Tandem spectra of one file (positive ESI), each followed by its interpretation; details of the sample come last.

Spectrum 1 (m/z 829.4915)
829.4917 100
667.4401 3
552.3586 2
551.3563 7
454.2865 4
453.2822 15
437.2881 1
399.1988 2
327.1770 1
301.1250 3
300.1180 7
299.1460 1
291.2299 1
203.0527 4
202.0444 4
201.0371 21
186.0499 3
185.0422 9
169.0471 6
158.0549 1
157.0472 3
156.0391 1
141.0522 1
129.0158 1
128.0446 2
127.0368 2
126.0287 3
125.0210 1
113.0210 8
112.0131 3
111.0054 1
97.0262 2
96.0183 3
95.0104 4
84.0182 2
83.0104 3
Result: [M+Na]+ of C41H74O15; a weak lead is CCC(C)CC(C)CC(C)C(OC1OC(CO)C(O)C(O)C1O)C(C)C=C(C)C(O)C(C)C=C(C)C(O)C(C)C=C(C)C(=O)OC(CO)C(O)C(O)C(O)CO or something close to it. Retention time: 6.3 min.
Peak formulas, by exact mass: 83.0104 C2H4NaO2+ | 95.0104 C3H4NaO2+ | 97.0262 C3H6NaO2+ | 111.0054 C3H4NaO3+ | 113.0210 C3H6NaO3+ | 125.0210 C4H6NaO3+ | 127.0368 C4H8NaO3+ | 129.0158 C3H6NaO4+ | 141.0522 C5H10NaO3+ | 157.0472 C5H10NaO4+ | 169.0471 C6H10NaO4+ | 185.0422 C6H10NaO5+ | 201.0371 C6H10NaO6+ | 203.0527 C6H12NaO6+ | 291.2299 C17H32NaO2+ | 299.1460 C13H24NaO6+ | 301.1250 C12H22NaO7+ | 327.1770 C15H28NaO6+ | 399.1988 C18H32NaO8+ | 437.2881 C23H42NaO6+ | 453.2822 C23H42NaO7+ | 667.4401 C35H64NaO10+ | 829.4917 C41H74NaO15+ precursor

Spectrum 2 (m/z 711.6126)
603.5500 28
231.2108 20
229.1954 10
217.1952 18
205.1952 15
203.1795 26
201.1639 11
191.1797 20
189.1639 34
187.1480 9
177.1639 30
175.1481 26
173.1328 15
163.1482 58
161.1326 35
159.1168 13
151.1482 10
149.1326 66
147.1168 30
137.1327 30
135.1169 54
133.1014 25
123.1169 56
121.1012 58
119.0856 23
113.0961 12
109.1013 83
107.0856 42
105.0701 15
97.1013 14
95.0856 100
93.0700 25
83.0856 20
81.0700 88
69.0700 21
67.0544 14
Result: Formula candidates: C43H83O7+ (96% of fragment height). If right, neutral C43H82O7, [M+H]+. Under C43H83O7+: assigned ions: 231.2108 C17H27+, 229.1954 C17H25+, 217.1952 C16H25+, 205.1952 C15H25+, 203.1795 C15H23+, 201.1639 C15H21+, 191.1797 C14H23+, 189.1639 C14H21+, 187.1480 C14H19+, 177.1639 C13H21+, 175.1481 C13H19+, 173.1328 C13H17+, 163.1482 C12H19+, 161.1326 C12H17+, 159.1168 C12H15+, 151.1482 C11H19+, 149.1326 C11H17+, 147.1168 C11H15+, 137.1327 C10H17+, 135.1169 C10H15+, 133.1014 C10H13+, 119.0856 C9H11+, 113.0961 C7H13O+, 109.1013 C8H13+, 107.0856 C8H11+, 105.0701 C8H9+, 97.1013 C7H13+, 95.0856 C7H11+, 93.0700 C7H9+, 83.0856 C6H11+, 81.0700 C6H9+, 69.0700 C5H9+, 67.0544 C5H7+. Retention time: 6.3 min.

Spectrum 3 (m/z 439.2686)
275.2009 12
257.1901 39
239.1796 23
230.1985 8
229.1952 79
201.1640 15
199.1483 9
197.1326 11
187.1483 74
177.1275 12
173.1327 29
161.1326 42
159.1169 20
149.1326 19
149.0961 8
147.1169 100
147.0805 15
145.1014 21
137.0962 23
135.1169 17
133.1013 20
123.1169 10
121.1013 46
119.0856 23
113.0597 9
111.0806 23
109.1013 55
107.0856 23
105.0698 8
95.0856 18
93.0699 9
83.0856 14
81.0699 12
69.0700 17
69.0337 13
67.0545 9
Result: Ion C24H39O7+, likely [M+H]+ of C24H38O7; structure open. Retention time: 6.3 min.
Peak formulas, by exact mass: 67.0545 C5H7+ | 69.0337 C4H5O+ | 69.0700 C5H9+ | 81.0699 C6H9+ | 83.0856 C6H11+ | 93.0699 C7H9+ | 95.0856 C7H11+ | 105.0698 C8H9+ | 107.0856 C8H11+ | 109.1013 C8H13+ | 111.0806 C7H11O+ | 113.0597 C6H9O2+ | 119.0856 C9H11+ | 133.1013 C10H13+ | 135.1169 C10H15+ | 137.0962 C9H13O+ | 145.1014 C11H13+ | 147.0805 C10H11O+ | 147.1169 C11H15+ | 149.0961 C10H13O+ | 149.1326 C11H17+ | 159.1169 C12H15+ | 161.1326 C12H17+ | 173.1327 C13H17+ | 177.1275 C12H17O+ | 187.1483 C14H19+ | 197.1326 C15H17+ | 199.1483 C15H19+ | 201.1640 C15H21+ | 229.1952 C17H25+ | 239.1796 C18H23+ | 257.1901 C18H25O+ | 275.2009 C18H27O2+

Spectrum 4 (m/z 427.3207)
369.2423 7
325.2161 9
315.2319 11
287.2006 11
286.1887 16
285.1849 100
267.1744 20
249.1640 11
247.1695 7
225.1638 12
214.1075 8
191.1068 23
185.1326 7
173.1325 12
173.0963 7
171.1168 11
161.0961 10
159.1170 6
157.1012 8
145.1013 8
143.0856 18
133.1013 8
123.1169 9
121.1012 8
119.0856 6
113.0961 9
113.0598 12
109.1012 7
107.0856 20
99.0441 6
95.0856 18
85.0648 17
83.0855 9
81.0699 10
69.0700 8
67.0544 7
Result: Best ion formula, uncertain: C28H43O3+. Retention time: 6.3 min.
Peak formulas, by exact mass: 67.0544 C5H7+ | 69.0700 C5H9+ | 81.0699 C6H9+ | 83.0855 C6H11+ | 85.0648 C5H9O+ | 95.0856 C7H11+ | 99.0441 C5H7O2+ | 107.0856 C8H11+ | 109.1012 C8H13+ | 113.0598 C6H9O2+ | 113.0961 C7H13O+ | 119.0856 C9H11+ | 133.1013 C10H13+ | 143.0856 C11H11+ | 145.1013 C11H13+ | 157.1012 C12H13+ | 159.1170 C12H15+ | 161.0961 C11H13O+ | 171.1168 C13H15+ | 173.0963 C12H13O+ | 173.1325 C13H17+ | 185.1326 C14H17+ | 191.1068 C12H15O2+ | 225.1638 C17H21+ | 247.1695 C16H23O2+ | 267.1744 C19H23O+ | 285.1849 C19H25O2+ | 287.2006 C19H27O2+ | 315.2319 C21H31O2+ | 325.2161 C22H29O2+ | 369.2423 C24H33O3+ loss of C4H10

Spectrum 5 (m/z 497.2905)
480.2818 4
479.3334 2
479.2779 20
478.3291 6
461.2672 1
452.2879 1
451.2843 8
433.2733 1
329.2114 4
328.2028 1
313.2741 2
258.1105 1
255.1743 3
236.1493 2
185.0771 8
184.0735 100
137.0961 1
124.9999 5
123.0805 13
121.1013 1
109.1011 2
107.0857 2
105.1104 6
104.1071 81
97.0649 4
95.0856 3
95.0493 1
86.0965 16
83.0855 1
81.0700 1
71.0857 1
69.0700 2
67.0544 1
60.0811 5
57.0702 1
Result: By mass alone: 123.0805 C8H11O+, 104.1071 C5H14NO+, 86.0965 C5H12N+, 60.0811 C3H10N+. Often a marker: 104.1071 (choline); isomers are possible. Retention time: 6.4 min.

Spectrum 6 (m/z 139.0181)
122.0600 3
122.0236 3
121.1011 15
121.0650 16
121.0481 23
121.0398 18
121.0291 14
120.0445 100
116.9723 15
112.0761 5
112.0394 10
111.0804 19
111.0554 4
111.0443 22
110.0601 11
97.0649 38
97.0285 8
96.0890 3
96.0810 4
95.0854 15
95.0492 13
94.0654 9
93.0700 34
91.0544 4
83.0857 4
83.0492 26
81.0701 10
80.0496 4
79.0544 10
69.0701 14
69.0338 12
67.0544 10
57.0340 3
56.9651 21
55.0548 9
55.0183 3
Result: Reads as calcium adduct ion (CaC4H7N2O+). A better scan would help confirm this. Retention time: 6.4 min.

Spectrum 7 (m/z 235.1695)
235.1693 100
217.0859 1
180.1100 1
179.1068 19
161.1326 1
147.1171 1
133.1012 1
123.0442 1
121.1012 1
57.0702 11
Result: Likely 3,5-Ditert-butyl-4-hydroxybenzaldehyde, CC(C)(C)c1cc(C=O)cc(C(C)(C)C)c1O (C15H22O2, [M+H]+). Retention time: 6.5 min.
Chance of each structure for C15H22O2 [M+H]+: 88% 3,5-Ditert-butyl-4-hydroxybenzaldehyde, CC(C)(C)c1cc(C=O)cc(C(C)(C)C)c1O | 6% 3,5-Di-tert-butylsalicylaldehyde, CC(C)(C)c1cc(C=O)c(O)c(C(C)(C)C)c1 | 6% not listed
Peak formulas, by exact mass: 57.0702 C4H9+ | 123.0442 C7H7O2+ | 161.1326 C12H17+ loss of C3H6O2 | 179.1068 C11H15O2+ loss of C4H8 | 235.1693 C15H23O2+ precursor

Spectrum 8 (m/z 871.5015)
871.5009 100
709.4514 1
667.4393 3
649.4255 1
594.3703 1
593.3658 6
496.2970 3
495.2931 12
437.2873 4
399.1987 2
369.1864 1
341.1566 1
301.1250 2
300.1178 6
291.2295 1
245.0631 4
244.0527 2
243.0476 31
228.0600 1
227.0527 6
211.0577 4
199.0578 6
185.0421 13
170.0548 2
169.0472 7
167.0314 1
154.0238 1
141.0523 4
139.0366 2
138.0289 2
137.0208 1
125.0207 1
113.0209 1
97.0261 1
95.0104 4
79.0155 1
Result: Best ion formula, uncertain: C43H76NaO16+. Retention time: 6.7 min.
Chance of each structure for C43H76O16 [M+Na]+: 11% CCC(C)CC(C)CC(C)C(OC1OC(COC(C)=O)C(O)C(O)C1O)C(C)C=C(C)C(O)C(C)C=C(C)C(O)C(C)C=C(C)C(=O)OCC(O)C(O)C(O)C(O)CO | 7% CCC(C)CC(C)CC(C)C(OC1OC(COC(C)=O)C(O)C(O)C1O)C(C)C=C(C)C(O)C(C)C=C(C)C(O)C(C)C=C(C)C(=O)OC(C(O)CO)C(O)C(O)CO | 82% not listed
Peak formulas, by exact mass: 95.0104 C3H4NaO2+ | 139.0366 C5H8NaO3+ | 141.0523 C5H10NaO3+ | 167.0314 C6H8NaO4+ | 169.0472 C6H10NaO4+ | 185.0421 C6H10NaO5+ | 199.0578 C7H12NaO5+ | 211.0577 C8H12NaO5+ | 227.0527 C8H12NaO6+ | 243.0476 C8H12NaO7+ | 245.0631 C8H14NaO7+ | 301.1250 C12H22NaO7+ | 399.1987 C18H32NaO8+ | 437.2873 C23H42NaO6+ | 495.2931 C25H44NaO8+ | 593.3658 C31H54NaO9+ | 667.4393 C35H64NaO10+ | 871.5009 C43H76NaO16+ precursor

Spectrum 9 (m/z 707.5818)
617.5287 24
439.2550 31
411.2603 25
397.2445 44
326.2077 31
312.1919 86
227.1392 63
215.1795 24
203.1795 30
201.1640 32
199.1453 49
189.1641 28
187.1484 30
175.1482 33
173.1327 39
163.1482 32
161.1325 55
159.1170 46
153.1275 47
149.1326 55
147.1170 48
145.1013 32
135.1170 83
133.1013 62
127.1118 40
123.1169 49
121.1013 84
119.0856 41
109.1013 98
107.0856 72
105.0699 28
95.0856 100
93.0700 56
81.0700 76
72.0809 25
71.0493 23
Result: By mass alone: 173.1327 C13H17+, 163.1482 C12H19+, 161.1325 C12H17+, 159.1170 C12H15+, 153.1275 C10H17O+, 149.1326 C11H17+, 147.1170 C11H15+, 145.1013 C11H13+, 135.1170 C10H15+, 133.1013 C10H13+, 127.1118 C8H15O+, 119.0856 C9H11+, 109.1013 C8H13+, 107.0856 C8H11+, 105.0699 C8H9+, 95.0856 C7H11+, 93.0700 C7H9+, 81.0700 C6H9+, 72.0809 C4H10N+, 71.0493 C4H7O+. Retention time: 6.7 min.

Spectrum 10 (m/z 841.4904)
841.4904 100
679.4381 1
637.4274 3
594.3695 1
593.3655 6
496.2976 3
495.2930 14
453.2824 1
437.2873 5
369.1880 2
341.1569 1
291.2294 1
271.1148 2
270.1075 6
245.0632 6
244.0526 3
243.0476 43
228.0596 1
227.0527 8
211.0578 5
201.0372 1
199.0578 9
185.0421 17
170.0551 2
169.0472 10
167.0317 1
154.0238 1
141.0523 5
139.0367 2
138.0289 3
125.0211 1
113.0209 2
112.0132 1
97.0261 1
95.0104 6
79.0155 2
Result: [M+Na]+ of C42H74O15; probably Roselipin 2B, CCC(C)CC(C)CC(C)C(OC1OC(COC(C)=O)C(O)C(O)C1O)C(C)C=C(C)C(O)C(C)C=C(C)C(O)C(C)C=C(C)C(=O)OCC(O)C(O)C(O)CO or a near isomer. Retention time: 6.7 min.
Chance of each structure for C42H74O15 [M+Na]+: 74% Roselipin 2B, CCC(C)CC(C)CC(C)C(OC1OC(COC(C)=O)C(O)C(O)C1O)C(C)C=C(C)C(O)C(C)C=C(C)C(O)C(C)C=C(C)C(=O)OCC(O)C(O)C(O)CO | 26% not listed
Peak formulas, by exact mass: 79.0155 C3H4NaO+ | 95.0104 C3H4NaO2+ | 113.0209 C3H6NaO3+ | 139.0367 C5H8NaO3+ | 141.0523 C5H10NaO3+ | 169.0472 C6H10NaO4+ | 185.0421 C6H10NaO5+ | 199.0578 C7H12NaO5+ | 211.0578 C8H12NaO5+ | 227.0527 C8H12NaO6+ | 243.0476 C8H12NaO7+ | 245.0632 C8H14NaO7+ | 271.1148 C11H20NaO6+ | 369.1880 C17H30NaO7+ | 437.2873 C23H42NaO6+ | 495.2930 C25H44NaO8+ | 593.3655 C31H54NaO9+ | 637.4274 C34H62NaO9+ | 841.4904 C42H74NaO15+ precursor

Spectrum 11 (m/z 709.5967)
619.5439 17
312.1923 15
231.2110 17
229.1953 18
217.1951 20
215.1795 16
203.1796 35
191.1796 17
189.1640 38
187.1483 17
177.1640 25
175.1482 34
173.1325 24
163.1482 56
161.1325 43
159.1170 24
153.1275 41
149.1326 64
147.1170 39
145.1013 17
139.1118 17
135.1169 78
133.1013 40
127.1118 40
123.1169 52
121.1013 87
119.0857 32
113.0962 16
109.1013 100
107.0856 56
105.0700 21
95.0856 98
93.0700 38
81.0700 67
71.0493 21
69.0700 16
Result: Formula candidates: C43H81O7+ (100% of fragment height). If right, neutral C43H80O7, [M+H]+. Under C43H81O7+: assigned ions: 619.5439 C43H71O2+, 231.2110 C17H27+, 229.1953 C17H25+, 217.1951 C16H25+, 215.1795 C16H23+, 203.1796 C15H23+, 191.1796 C14H23+, 189.1640 C14H21+, 187.1483 C14H19+, 177.1640 C13H21+, 175.1482 C13H19+, 173.1325 C13H17+, 163.1482 C12H19+, 161.1325 C12H17+, 159.1170 C12H15+, 153.1275 C10H17O+, 149.1326 C11H17+, 147.1170 C11H15+, 145.1013 C11H13+, 139.1118 C9H15O+, 135.1169 C10H15+, 133.1013 C10H13+, 127.1118 C8H15O+, 119.0857 C9H11+, 113.0962 C7H13O+, 109.1013 C8H13+, 107.0856 C8H11+, 105.0700 C8H9+, 95.0856 C7H11+, 93.0700 C7H9+, 81.0700 C6H9+, 71.0493 C4H7O+, 69.0700 C5H9+. Retention time: 6.9 min.

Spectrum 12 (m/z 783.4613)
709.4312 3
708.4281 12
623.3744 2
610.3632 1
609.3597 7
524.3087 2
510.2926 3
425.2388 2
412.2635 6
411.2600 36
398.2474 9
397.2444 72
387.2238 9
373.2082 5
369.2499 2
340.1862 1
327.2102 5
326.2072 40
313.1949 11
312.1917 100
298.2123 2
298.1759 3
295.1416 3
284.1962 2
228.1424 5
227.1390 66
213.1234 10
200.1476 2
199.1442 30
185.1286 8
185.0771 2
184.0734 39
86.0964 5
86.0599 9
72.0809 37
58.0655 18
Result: Neutral losses: C2H5NO2 to 708.4281. By mass alone: 86.0599 C4H8NO+, 72.0809 C4H10N+, 58.0655 C3H8N+. Retention time: 6.9 min.

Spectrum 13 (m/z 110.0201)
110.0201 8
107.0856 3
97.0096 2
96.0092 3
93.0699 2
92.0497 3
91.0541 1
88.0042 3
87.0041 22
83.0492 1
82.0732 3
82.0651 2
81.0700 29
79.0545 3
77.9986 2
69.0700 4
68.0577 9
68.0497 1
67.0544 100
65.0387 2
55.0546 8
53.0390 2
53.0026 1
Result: Not annotated. Retention time: 6.9 min.

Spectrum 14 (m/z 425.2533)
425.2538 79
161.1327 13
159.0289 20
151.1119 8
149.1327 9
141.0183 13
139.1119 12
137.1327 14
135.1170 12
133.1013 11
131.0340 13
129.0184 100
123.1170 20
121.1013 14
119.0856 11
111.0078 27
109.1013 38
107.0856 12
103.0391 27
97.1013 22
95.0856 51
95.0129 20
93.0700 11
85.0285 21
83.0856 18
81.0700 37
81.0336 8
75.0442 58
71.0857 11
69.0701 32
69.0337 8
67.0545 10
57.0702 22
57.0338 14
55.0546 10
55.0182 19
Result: Best ion formula, uncertain: C23H37O7+. Retention time: 7.0 min.
Peak formulas, by exact mass: 55.0182 C3H3O+ | 55.0546 C4H7+ | 57.0338 C3H5O+ | 57.0702 C4H9+ | 67.0545 C5H7+ | 69.0337 C4H5O+ | 69.0701 C5H9+ | 71.0857 C5H11+ | 75.0442 C3H7O2+ | 81.0336 C5H5O+ | 81.0700 C6H9+ | 83.0856 C6H11+ | 85.0285 C4H5O2+ | 93.0700 C7H9+ | 95.0129 C5H3O2+ | 95.0856 C7H11+ | 97.1013 C7H13+ | 103.0391 C4H7O3+ | 107.0856 C8H11+ | 109.1013 C8H13+ | 111.0078 C5H3O3+ | 119.0856 C9H11+ | 129.0184 C5H5O4+ | 131.0340 C5H7O4+ | 133.1013 C10H13+ | 135.1170 C10H15+ | 137.1327 C10H17+ | 139.1119 C9H15O+ | 141.0183 C6H5O4+ | 149.1327 C11H17+ | 151.1119 C10H15O+ | 159.0289 C6H7O5+ | 161.1327 C12H17+ | 425.2538 C23H37O7+ precursor

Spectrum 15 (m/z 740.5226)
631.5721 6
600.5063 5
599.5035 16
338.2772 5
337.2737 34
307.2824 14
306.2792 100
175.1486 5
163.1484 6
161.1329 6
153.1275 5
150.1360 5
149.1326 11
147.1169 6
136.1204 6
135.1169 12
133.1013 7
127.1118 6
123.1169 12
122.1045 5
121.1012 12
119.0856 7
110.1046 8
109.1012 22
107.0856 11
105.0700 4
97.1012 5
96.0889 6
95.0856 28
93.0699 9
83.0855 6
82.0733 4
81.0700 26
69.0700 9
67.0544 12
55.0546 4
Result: Ion C41H75NO8P+, likely [M+H]+ of C41H74NO8P; structure open. Likely class: Glycerophospholipids. Retention time: 7.0 min.
Chance of each structure for C41H74NO8P [M+H]+: 30% LNAPE 18:2/N-18:2, CCCCCC=CCC=CCCCCCCCC(=O)NCCOP(=O)(O)OCC(O)COC(=O)CCCCCCCC=CCC=CCCCCC | 70% not listed
Peak formulas, by exact mass: 55.0546 C4H7+ | 67.0544 C5H7+ | 69.0700 C5H9+ | 81.0700 C6H9+ | 83.0855 C6H11+ | 93.0699 C7H9+ | 95.0856 C7H11+ | 97.1012 C7H13+ | 105.0700 C8H9+ | 107.0856 C8H11+ | 109.1012 C8H13+ | 119.0856 C9H11+ | 127.1118 C8H15O+ | 133.1013 C10H13+ | 135.1169 C10H15+ | 147.1169 C11H15+ | 149.1326 C11H17+ | 153.1275 C10H17O+ | 161.1329 C12H17+ | 163.1484 C12H19+ | 175.1486 C13H19+ | 306.2792 C20H36NO+ | 337.2737 C21H37O3+ | 599.5035 C39H67O4+

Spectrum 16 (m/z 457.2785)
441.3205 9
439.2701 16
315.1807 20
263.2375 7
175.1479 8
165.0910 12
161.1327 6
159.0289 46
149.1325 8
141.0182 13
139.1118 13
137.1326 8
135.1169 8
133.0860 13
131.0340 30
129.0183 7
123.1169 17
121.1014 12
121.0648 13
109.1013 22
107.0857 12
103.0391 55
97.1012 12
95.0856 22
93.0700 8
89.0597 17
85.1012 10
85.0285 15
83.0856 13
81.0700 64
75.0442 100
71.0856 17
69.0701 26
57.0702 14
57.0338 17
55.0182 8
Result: Best ion formula, uncertain: C24H41O8+. A better scan would help confirm this. Retention time: 7.0 min.
Peak formulas, by exact mass: 55.0182 C3H3O+ | 57.0338 C3H5O+ | 57.0702 C4H9+ | 69.0701 C5H9+ | 71.0856 C5H11+ | 75.0442 C3H7O2+ | 81.0700 C6H9+ | 83.0856 C6H11+ | 85.0285 C4H5O2+ | 85.1012 C6H13+ | 89.0597 C4H9O2+ | 93.0700 C7H9+ | 95.0856 C7H11+ | 97.1012 C7H13+ | 103.0391 C4H7O3+ | 107.0857 C8H11+ | 109.1013 C8H13+ | 121.0648 C8H9O+ | 129.0183 C5H5O4+ | 131.0340 C5H7O4+ | 133.0860 C6H13O3+ | 135.1169 C10H15+ | 137.1326 C10H17+ | 139.1118 C9H15O+ | 141.0182 C6H5O4+ | 149.1325 C11H17+ | 159.0289 C6H7O5+ | 161.1327 C12H17+ | 165.0910 C10H13O2+ | 175.1479 C13H19+ | 263.2375 C18H31O+ | 315.1807 C16H27O6+ | 439.2701 C24H39O7+ loss of H2O

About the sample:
Source: Alternaria
Acquired on: Q Exactive
Preparation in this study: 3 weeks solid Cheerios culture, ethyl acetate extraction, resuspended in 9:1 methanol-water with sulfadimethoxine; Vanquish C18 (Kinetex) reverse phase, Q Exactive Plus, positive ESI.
Extract: ethyl acetate
Time: 3 weeks
Method: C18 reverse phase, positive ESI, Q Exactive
Material: fungal culture extract
Study: Chemical and Genetic Fungal Diversity
Keywords: LCMS, ALTERNARIA
